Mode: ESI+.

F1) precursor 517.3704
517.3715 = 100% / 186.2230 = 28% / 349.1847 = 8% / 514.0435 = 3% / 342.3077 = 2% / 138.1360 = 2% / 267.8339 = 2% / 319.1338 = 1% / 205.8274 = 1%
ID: Tentative composition C26H54NaO8+. A better scan would help confirm this. Eluted at 495 s.

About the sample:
Source: Thapsia garganica
Preparation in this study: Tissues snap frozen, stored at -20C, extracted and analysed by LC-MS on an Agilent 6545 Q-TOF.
Data set: Thapsia Chemical Defense
